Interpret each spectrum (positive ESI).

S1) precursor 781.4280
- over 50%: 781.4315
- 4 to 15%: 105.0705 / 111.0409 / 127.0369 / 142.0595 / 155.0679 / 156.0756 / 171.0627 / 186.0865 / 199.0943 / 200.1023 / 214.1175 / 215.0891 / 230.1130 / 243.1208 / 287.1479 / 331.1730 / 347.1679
By mass alone: 105.0705 C8H9+. RT = 14.0 min

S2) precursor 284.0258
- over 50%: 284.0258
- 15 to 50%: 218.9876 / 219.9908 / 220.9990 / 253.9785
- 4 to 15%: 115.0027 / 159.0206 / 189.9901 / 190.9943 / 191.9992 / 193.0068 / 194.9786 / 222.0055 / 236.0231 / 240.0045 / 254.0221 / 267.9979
Neutral losses: CH4S to 236.0231. RT = 9.7 min

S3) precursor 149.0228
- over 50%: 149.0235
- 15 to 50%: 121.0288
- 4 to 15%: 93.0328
Best ion formula, uncertain: C8H5O3+. RT = 12.7 min.
Fragment ions: 93.0328: C6H5O+ (C2O2 lost); 121.0288: C7H5O2+ (CO lost); 149.0235: C8H5O3+ precursor

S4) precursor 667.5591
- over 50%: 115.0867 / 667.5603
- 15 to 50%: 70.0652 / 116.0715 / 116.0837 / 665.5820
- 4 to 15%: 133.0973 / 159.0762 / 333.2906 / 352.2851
C39H75N2O6+; most likely C39H74N2O6 as [M+H]+. No structure assigned. Class: Carboxylic acids and derivatives. RT = 22.1 min.
Fragment ions: 70.0652: C4H8N+; 115.0867: C5H11N2O+; 133.0973: C5H13N2O2+; 159.0762: C6H11N2O3+; 333.2906: C21H37N2O+; 352.2851: C21H38NO3+; 667.5603: C39H75N2O6+ precursor
Structure candidates for C39H74N2O6 [M+H]+, most likely first: CCCCCCC=CCCCCCCCC(O)CC(=O)OC(CCCCCCCCCCCCC)CC(=O)NC(CCCN)C(=O)O (in silico), p=11%; not listed, p=89%

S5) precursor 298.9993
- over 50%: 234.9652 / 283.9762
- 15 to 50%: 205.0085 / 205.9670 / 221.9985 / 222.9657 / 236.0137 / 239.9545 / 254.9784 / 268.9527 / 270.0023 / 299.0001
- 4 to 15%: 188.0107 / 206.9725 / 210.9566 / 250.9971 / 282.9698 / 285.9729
Likely inorganic or metal-containing ion. RT = 10.6 min

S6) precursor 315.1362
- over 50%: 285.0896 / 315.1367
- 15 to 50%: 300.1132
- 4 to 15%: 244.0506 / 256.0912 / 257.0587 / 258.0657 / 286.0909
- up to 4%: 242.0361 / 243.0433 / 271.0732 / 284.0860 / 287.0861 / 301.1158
Tentative formulas, best first: C17H20ClN4+ (71% of fragment height). RT = 13.4 min

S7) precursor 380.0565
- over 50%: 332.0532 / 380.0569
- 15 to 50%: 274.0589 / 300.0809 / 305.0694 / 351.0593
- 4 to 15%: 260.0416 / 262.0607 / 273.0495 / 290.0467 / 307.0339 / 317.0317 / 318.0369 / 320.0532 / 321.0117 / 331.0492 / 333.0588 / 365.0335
Likely metal adduct ion. RT = 9.8 min

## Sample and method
Organism: Burkholderia cenocepacia
Acquired on: impact II
Sample: strain: K56-2; method: positive mode, impact II; medium: M9 minimal medium; extract: C18 SPE; genotype: hmgA mutant (pyomelanin-producing)
Dataset: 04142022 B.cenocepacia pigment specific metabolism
